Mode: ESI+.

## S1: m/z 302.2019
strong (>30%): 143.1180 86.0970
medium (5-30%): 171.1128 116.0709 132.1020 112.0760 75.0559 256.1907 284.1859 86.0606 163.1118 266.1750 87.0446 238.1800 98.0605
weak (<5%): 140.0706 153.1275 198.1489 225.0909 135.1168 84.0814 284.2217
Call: Small ions: 143.1180 C7H15N2O+, 98.0605 C5H8NO+, 87.0446 C4H7O2+, 86.0970 C5H12N+, 86.0606 C4H8NO+, 75.0559 C2H7N2O+. Formula: undetermined. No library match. RT = 222 s

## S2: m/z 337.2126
strong (>30%): 178.1226 [C11H16NO+]
medium (5-30%): 160.1121 [C11H14N+] 337.2124 [precursor] 144.1384 [C8H18NO+] 162.0550 [C9H8NO2+]
weak (<5%): 105.0703 [C8H9+] 319.1819 178.0907 126.1279 118.0654 120.0810 84.0814 144.1021 86.0970 291.1706
Call: Likely formula C18H28N2O4 ([M+H]+, ion C18H29N2O4+). RT = 224 s

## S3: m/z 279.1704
strong (>30%): 120.0810 [C8H10N+]
medium (5-30%): 86.0970 [C5H12N+] 279.1680 [precursor]
weak (<5%): 132.1020 233.1649 216.0655 103.0546 234.0760 166.0862 166.0474 262.0710
Call: Tentatively H-Phe-Leu-OH, CC(C)CC(NC(=O)C(N)Cc1ccccc1)C(=O)O or a related isomer (C15H22N2O3, [M+H]+). Likely class: Carboxylic acids and derivatives. RT = 224 s

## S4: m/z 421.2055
strong (>30%): 421.2050 [precursor]
medium (5-30%): 363.1989 324.1530 [C13H23N3NaO5+] 211.0690 [C7H12N2NaO4+] 278.1477 [C12H21N3NaO3+]
weak (<5%): 84.0814 [C5H10N+] 193.0586 [C7H10N2NaO3+] 162.0549 [C9H8NO2+] 130.0863 [C6H12NO2+] 86.0970 [C5H12N+] 116.0708 [C5H10NO2+] 130.0500 [C5H8NO3+] 272.0663 403.1944 [C18H28N4NaO5+] 306.1435 [C13H21N3NaO4+] 404.1805 [C18H27N3NaO6+] 292.1914 [C17H26NO3+] 120.0809 [C8H10N+] 110.0718 [C5H8N3+] 194.0432 [C7H9NNaO4+] 207.0530 138.0529
Call: Likely formula C18H30N4O6 ([M+Na]+, ion C18H30N4NaO6+). RT = 224 s.
Ranked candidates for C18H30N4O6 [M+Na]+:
  CCC(C)C(NC(=O)C(CCC(N)=O)NC(C)=O)C(=O)N1CCCC1C(=O)O (in silico): 0.12
  something else: 0.88

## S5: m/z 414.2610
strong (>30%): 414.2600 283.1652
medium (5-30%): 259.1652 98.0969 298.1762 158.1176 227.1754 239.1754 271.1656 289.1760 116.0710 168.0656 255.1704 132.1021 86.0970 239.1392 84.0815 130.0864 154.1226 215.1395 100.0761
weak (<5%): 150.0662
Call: Small ions: 168.0656 C8H10NO3+, 158.1176 C8H16NO2+, 154.1226 C9H16NO+, 132.1021 C6H14NO2+, 130.0864 C6H12NO2+, 116.0710 C5H10NO2+, 100.0761 C5H10NO+, 98.0969 C6H12N+, 86.0970 C5H12N+, 84.0815 C5H10N+. Tentative formulas, best first: C20H36N3O6+ (100% of fragment height). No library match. RT = 225 s

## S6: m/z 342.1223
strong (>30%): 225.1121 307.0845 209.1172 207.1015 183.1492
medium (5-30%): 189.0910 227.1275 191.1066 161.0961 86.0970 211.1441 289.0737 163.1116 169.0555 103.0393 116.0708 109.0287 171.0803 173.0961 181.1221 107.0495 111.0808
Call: Best ion formula, uncertain: C12H24NO8S+. Much of the strong signal is not assigned to this ion. RT = 226 s

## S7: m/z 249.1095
strong (>30%): 195.1380 213.1485 81.0705 [C6H9+] 167.1431 149.1326 249.1094 [precursor] 97.0653 [C6H9O+] 93.0704 [C7H9+] 177.1274 159.1168 135.1169 [C10H15+]
medium (5-30%): 95.0860 [C7H11+] 107.0859 [C8H11+] 83.0498 [C5H7O+] 121.1014 [C9H13+] 79.0549 [C6H7+] 133.1013 [C10H13+] 85.0654 [C5H9O+] 131.0856 [C10H11+] 147.1169 [C11H15+] 117.0701 [C9H9+] 109.1015 [C8H13+]
Call: Likely formula C12H18O4 ([M+Na]+, ion C12H18NaO4+). RT = 227 s

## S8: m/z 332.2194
strong (>30%): 173.1286 [C8H17N2O2+]
medium (5-30%): 86.0970 [C5H12N+] 201.1235 [C9H17N2O3+] 87.0559 [C3H7N2O+]
weak (<5%): 132.1021 [C6H14NO2+] 128.1072 272.1859 172.0971 173.1001 232.1334 201.0961 314.1060 200.0918 84.0814 245.1861 226.1802 250.1445 314.1959 204.1379 116.0709 286.1956 120.0812
Call: Tentatively Ser-Ile-Leu, CCC(C)C(NC(=O)C(N)CO)C(=O)NC(CC(C)C)C(=O)O or a related isomer (C15H29N3O5, [M+H]+). Likely class: Carboxylic acids and derivatives. RT = 227 s.
Ranked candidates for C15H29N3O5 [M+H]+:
  Ser-Ile-Ile, CCC(C)C(NC(=O)C(NC(=O)C(N)CO)C(C)CC)C(=O)O: 0.16
  Ser-Ile-Leu, CCC(C)C(NC(=O)C(N)CO)C(=O)NC(CC(C)C)C(=O)O: 0.10
  Ser-Leu-Leu, CC(C)CC(NC(=O)C(CC(C)C)NC(=O)C(N)CO)C(=O)O: 0.04
  Ser-Leu-Ile, CCC(C)C(NC(=O)C(CC(C)C)NC(=O)C(N)CO)C(=O)O: 0.04
  something else: 0.66

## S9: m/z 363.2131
strong (>30%): 309.1808 [C16H25N2O4+] 186.1126 [C9H16NO3+]
medium (5-30%): 150.0914 [C9H12NO+] 345.2025 [C16H29N2O6+] 345.1726 86.0987 152.1070 [C9H14NO+] 204.1402 327.1921 [C16H27N2O5+] 168.1020 [C9H14NO2+] 84.0830 263.1760 [C15H23N2O2+] 200.1280 [C10H18NO3+] 164.1070 [C10H14NO+] 231.1703 [C11H23N2O3+] 281.1861 [C15H25N2O3+] 327.0864 210.1122 264.1427 116.0727 241.1548 [C12H21N2O3+]
weak (<5%): 346.1836
Call: Likely formula C16H30N2O7 ([M+H]+, ion C16H31N2O7+). RT = 227 s

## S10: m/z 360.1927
strong (>30%): 263.1390 [C14H19N2O3+] 360.1922 [precursor]
medium (5-30%): 213.1234 [C10H17N2O3+] 120.0810 [C8H10N+] 126.0552 [C6H8NO2+] 166.0863 [C9H12NO2+] 128.0708 [C6H10NO2+] 98.0605 [C5H8NO+] 195.1129 [C10H15N2O2+] 217.1337 [C13H17N2O+] 174.0758 [C7H12NO4+] 156.0657 [C7H10NO3+] 245.1289 [C14H17N2O2+]
weak (<5%): 86.0970 [C5H12N+] 116.0710 [C5H10NO2+] 201.1234 342.1751 167.1181 144.1019 296.2050 296.1686 342.2266
Call: [M+H]+ of C19H25N3O4; probably Pro-Pro-Phe, O=C(O)C(Cc1ccccc1)NC(=O)C1CCCN1C(=O)C1CCCN1 or a near isomer. Likely class: Polypeptides. RT = 228 s.
Ranked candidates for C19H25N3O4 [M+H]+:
  Pro-Pro-Phe, O=C(O)C(Cc1ccccc1)NC(=O)C1CCCN1C(=O)C1CCCN1: 0.75
  something else: 0.25

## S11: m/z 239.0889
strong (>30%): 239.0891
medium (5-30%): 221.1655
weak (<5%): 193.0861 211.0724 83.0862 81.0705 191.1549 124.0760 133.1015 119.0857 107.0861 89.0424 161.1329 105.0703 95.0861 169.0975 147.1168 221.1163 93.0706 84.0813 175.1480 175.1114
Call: The ion is C10H16NaO5+. This ion alone may not settle the call. RT = 228 s

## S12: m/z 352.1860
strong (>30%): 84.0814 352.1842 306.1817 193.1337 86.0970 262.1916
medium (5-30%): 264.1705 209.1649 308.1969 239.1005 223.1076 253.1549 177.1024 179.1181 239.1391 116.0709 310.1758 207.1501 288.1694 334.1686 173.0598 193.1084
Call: Neutral losses: CO2 to 308.1969, CH2O2 to 306.1817. Tentative formulas, best first: C17H26N3O5+ (92% of fragment height). The first would be C17H25N3O5 as [M+H]+. Under C17H26N3O5+: main product ions: 310.1758 C15H24N3O4+, 308.1969 C16H26N3O3+, 306.1817 C16H24N3O3+, 264.1705 C14H22N3O2+, 262.1916 C15H24N3O+, 253.1549 C13H21N2O3+, 239.1391 C12H19N2O3+, 223.1076 C11H15N2O3+, 209.1649 C12H21N2O+, 207.1501 C12H19N2O+, 193.1337 C11H17N2O+, 179.1181 C10H15N2O+, 177.1024 C10H13N2O+, 173.0598 C11H9O2+, 116.0709 C5H10NO2+, 86.0970 C5H12N+, 84.0814 C5H10N+. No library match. RT = 229 s

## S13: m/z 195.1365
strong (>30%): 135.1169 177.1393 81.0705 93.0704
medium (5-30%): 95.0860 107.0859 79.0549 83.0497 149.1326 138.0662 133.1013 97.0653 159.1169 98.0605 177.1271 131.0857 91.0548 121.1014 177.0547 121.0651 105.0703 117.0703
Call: Neutral losses: H2O to 177.1271. Small ions: 149.1326 C11H17+, 138.0662 C6H8N3O+, 135.1169 C10H15+, 133.1013 C10H13+, 121.1014 C9H13+, 121.0651 C8H9O+, 107.0859 C8H11+, 105.0703 C8H9+, 97.0653 C6H9O+, 95.0860 C7H11+, 93.0704 C7H9+, 91.0548 C7H7+. Formula: undetermined. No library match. RT = 229 s

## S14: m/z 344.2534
strong (>30%): 86.0970 [C5H12N+] 185.1649 [C10H21N2O+] 213.1598 [C11H21N2O2+]
medium (5-30%): 327.2640 245.1860 [C12H25N2O3+] 326.2323 84.0814 [C5H10N+] 116.0709 [C5H10NO2+]
weak (<5%): 270.2062 [C15H28NO3+] 308.2223 112.1124 [C7H14N+] 303.0885 227.1836 201.0693 256.1909 132.1020 201.1235 290.2114 140.1069 88.0761 229.0646 95.0861
Call: Tentatively Val-Leu-Ile, CCC(C)C(NC(=O)C(CC(C)C)NC(=O)C(N)C(C)C)C(=O)O or a related isomer (C17H33N3O4, [M+H]+). Likely class: Polypeptides. RT = 229 s

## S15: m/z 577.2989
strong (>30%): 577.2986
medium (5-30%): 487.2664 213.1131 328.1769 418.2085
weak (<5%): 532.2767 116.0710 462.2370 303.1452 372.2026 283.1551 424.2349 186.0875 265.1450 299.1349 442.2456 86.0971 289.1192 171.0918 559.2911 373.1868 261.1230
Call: Neutral losses: CH3NO to 532.2767. Small ions: 171.0918 C11H11N2+, 116.0710 C5H10NO2+, 86.0971 C5H12N+. Formula: undetermined. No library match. RT = 230 s

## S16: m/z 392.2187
strong (>30%): 199.1441 [C10H19N2O2+] 98.0969 [C6H12N+]
medium (5-30%): 88.0762 [C4H10NO+] 227.1390 [C11H19N2O3+] 171.1492 [C9H19N2O+] 86.0970 [C5H12N+] 120.0810 [C8H10N+] 155.1179 [C8H15N2O+] 166.0863 [C9H12NO2+]
weak (<5%): 142.1227 [C8H16NO+] 86.0605 181.1336 183.1129 113.0712 116.0709 127.1231 132.0293 374.2260
Call: Best ion formula, uncertain: C20H30N3O5+. RT = 231 s

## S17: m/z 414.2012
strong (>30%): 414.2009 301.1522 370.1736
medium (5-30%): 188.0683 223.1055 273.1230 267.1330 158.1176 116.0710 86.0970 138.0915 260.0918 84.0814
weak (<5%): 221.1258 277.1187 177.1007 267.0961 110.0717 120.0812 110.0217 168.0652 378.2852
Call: Small ions: 158.1176 C8H16NO2+, 138.0915 C8H12NO+, 116.0710 C5H10NO2+, 86.0970 C5H12N+, 84.0814 C5H10N+. Formula: undetermined. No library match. RT = 231 s

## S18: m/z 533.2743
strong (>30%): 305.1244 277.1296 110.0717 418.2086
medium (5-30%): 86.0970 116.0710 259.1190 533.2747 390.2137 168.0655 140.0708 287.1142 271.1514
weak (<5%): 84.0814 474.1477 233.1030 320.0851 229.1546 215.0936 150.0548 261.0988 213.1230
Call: Small ions: 140.0708 C7H10NO2+, 116.0710 C5H10NO2+, 86.0970 C5H12N+. Formula: undetermined. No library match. RT = 232 s

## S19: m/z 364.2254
strong (>30%): 171.1493 [C9H19N2O+] 199.1442 [C10H19N2O2+]
medium (5-30%): 364.2202 [precursor] 166.0863 [C9H12NO2+] 267.1315 136.0619 120.0811 [C8H10N+] 84.0814 [C5H10N+] 265.1548 [C14H21N2O3+] 116.0710 [C5H10NO2+]
weak (<5%): 235.1802 [C14H23N2O+] 86.0970 310.1834 130.0865 154.0473 221.1645 118.0865 221.1272 323.1459 251.1393 110.0717 346.2084
Call: [M+H]+ of C19H29N3O4; probably Val-Val-Phe, CC(C)C(N)C(=O)NC(C(=O)NC(Cc1ccccc1)C(=O)O)C(C)C or a near isomer. Likely class: Polypeptides. RT = 232 s.
Ranked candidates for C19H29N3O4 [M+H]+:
  Val-Val-Phe, CC(C)C(N)C(=O)NC(C(=O)NC(Cc1ccccc1)C(=O)O)C(C)C: 0.73
  something else: 0.27

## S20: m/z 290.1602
strong (>30%): 254.1387 [C13H20NO4+] 226.1437 [C12H20NO3+] 290.1611 [precursor] 272.1492 [C13H22NO5+]
medium (5-30%): 163.1117 [C11H15O+] 191.1067 [C12H15O2+] 149.0962 [C10H13O+] 208.1332 [C12H18NO2+] 194.1176 [C11H16NO2+] 121.1014 [C9H13+] 173.0962 [C12H13O+] 254.1740 130.1228 [C7H16NO+] 145.1012 [C11H13+] 166.1226 [C10H16NO+] 135.1169 [C10H15+] 131.1263 227.1280 [C12H19O4+] 212.1282 [C11H18NO3+] 120.0658 [C4H10NO3+] 107.0496 [C7H7O+] 209.1172 [C12H17O3+]
Call: Best ion formula, uncertain: C13H24NO6+. The call may need more than this one scan. RT = 232 s

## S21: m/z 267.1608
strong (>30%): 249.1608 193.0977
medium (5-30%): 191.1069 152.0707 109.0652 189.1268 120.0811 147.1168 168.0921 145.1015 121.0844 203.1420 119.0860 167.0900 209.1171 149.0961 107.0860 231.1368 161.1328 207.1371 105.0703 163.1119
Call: Small ions: 163.1119 C11H15O+, 161.1328 C12H17+, 149.0961 C10H13O+, 147.1168 C11H15+, 145.1015 C11H13+, 120.0811 C8H10N+, 119.0860 C9H11+, 109.0652 C7H9O+, 107.0860 C8H11+, 105.0703 C8H9+. Formula: undetermined. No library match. RT = 233 s

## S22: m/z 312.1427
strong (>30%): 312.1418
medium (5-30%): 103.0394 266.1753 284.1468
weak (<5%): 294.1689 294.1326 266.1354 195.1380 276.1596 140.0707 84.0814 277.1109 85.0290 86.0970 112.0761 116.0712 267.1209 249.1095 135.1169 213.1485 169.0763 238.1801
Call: Neutral losses: H2O to 294.1326. Small ions: 140.0707 C7H10NO2+, 135.1169 C10H15+, 116.0712 C5H10NO2+, 112.0761 C6H10NO+, 103.0394 C4H7O3+, 86.0970 C5H12N+, 85.0290 C4H5O2+, 84.0814 C5H10N+. Formula: undetermined. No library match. RT = 233 s

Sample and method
Organism or sample type: Mus musculus
MS platform: Q Exactive
Study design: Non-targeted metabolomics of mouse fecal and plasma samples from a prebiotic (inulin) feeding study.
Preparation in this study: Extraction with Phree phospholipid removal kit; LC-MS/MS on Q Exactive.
Material: feces
Extract: Phree phospholipid removal kit
Treatment: inulin prebiotic
Study: Plasma and Fecal Samples
Tags: metabolomics, plasma
